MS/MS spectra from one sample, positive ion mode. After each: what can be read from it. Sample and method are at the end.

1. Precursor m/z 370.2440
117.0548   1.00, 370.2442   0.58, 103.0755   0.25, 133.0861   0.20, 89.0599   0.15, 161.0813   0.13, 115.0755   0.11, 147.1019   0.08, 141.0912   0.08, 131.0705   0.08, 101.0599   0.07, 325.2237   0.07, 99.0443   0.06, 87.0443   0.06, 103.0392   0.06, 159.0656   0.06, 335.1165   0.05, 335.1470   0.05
C16H36NO8+; most likely C16H32O8 as [M+NH4]+. No structure assigned. Retention time: 274 s.
Candidates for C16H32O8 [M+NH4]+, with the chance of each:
  CCOC(=O)CCOCCOCCOCCOCCOCCOC 0.32
  COC(=O)COCCOCCOCCOCCOCCOC(C)C 0.22
  something else 0.46
Annotated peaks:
  87.0443 = C4H7O2+
  89.0599 = C4H9O2+
  99.0443 = C5H7O2+
  101.0599 = C5H9O2+
  103.0392 = C4H7O3+
  103.0755 = C5H11O2+
  115.0755 = C6H11O2+
  117.0548 = C5H9O3+
  131.0705 = C6H11O3+
  133.0861 = C6H13O3+
  141.0912 = C8H13O2+
  147.1019 = C7H15O3+
  159.0656 = C7H11O4+
  161.0813 = C7H13O4+
  370.2442 = C16H36NO8+ precursor

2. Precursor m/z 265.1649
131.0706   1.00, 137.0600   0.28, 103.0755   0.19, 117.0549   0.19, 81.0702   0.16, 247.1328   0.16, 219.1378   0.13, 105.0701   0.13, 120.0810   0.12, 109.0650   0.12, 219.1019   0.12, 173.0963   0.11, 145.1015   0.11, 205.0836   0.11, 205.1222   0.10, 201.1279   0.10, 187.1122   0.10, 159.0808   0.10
Fragments with one fitting formula: 131.0706 C6H11O3+, 120.0810 C8H10N+, 117.0549 C5H9O3+, 103.0755 C5H11O2+. Candidate ion formulas, none certain: C12H25O6+ 0.33. Retention time: 286 s.

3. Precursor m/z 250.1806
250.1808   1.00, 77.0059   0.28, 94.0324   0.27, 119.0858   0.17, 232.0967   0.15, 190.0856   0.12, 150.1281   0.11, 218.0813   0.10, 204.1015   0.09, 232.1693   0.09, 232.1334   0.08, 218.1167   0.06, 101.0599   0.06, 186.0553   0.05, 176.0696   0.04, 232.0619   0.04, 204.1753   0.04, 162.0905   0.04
C15H24NO2+; most likely C15H23NO2 as [M+H]+. No structure assigned. Retention time: 284 s.

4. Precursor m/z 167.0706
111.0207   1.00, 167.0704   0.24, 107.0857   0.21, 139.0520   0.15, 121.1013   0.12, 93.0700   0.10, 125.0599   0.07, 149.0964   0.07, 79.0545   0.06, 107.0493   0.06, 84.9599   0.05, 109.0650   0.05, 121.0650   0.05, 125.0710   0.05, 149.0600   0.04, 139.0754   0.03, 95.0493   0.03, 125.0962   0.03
C9H11O3+; most likely C9H10O3 as [M+H]+. No structure assigned. Some main peaks are unassigned, so the spectrum may be mixed. Retention time: 281 s.

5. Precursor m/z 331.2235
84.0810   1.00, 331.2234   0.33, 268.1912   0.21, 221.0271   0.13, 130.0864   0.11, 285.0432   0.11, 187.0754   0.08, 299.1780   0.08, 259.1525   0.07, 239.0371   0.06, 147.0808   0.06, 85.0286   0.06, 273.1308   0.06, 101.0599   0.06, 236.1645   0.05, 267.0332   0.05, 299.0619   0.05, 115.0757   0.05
Tentative composition C16H31N2O5+. Retention time: 288 s.
Candidates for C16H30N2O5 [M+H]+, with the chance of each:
  NCCCCC(NC(=O)CCCCCCCCC(=O)O)C(=O)O (in silico) 0.15
  something else 0.85
Annotated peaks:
  84.0810 = C5H10N+
  85.0286 = C4H5O2+
  101.0599 = C5H9O2+
  115.0757 = C6H11O2+
  130.0864 = C6H12NO2+
  147.0808 = C10H11O+
  236.1645 = C14H22NO2+
  268.1912 = C15H26NO3+
  331.2234 = C16H31N2O5+ precursor

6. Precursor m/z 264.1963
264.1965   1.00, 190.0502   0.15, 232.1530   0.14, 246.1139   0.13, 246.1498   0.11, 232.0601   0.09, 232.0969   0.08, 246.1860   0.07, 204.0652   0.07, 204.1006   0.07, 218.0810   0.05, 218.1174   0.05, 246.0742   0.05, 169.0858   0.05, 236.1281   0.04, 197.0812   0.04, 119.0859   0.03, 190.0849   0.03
Composition C16H26NO2+; not identified further. A better scan would help confirm this. Retention time: 283 s.

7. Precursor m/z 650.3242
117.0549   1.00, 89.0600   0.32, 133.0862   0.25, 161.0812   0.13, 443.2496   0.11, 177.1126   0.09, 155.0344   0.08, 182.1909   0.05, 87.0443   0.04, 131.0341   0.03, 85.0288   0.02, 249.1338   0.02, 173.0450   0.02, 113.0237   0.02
C26H52NO17+; most likely C26H48O17 as [M+NH4]+. No structure assigned. Class: Organooxygen compounds. Retention time: 288 s.
Annotated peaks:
  89.0600 = C4H9O2+
  117.0549 = C5H9O3+
  133.0862 = C6H13O3+
  155.0344 = C7H7O4+
  161.0812 = C7H13O4+
  177.1126 = C8H17O4+
  182.1909 = C12H24N+
  443.2496 = C19H39O11+

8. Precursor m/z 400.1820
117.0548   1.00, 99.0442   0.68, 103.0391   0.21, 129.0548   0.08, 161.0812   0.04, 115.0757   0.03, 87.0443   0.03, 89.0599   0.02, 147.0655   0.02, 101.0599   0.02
Candidate ion formulas, none certain: C15H30NO11+ 0.88. The first would be C15H26O11 as [M+NH4]+. If C15H30NO11+: fragments: 129.0548 C6H9O3+, 117.0548 C5H9O3+, 103.0391 C4H7O3+, 99.0442 C5H7O2+. Retention time: 270 s.

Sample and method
Source given for the study: environmental samples
Mass spectrometer: Q Exactive
Sample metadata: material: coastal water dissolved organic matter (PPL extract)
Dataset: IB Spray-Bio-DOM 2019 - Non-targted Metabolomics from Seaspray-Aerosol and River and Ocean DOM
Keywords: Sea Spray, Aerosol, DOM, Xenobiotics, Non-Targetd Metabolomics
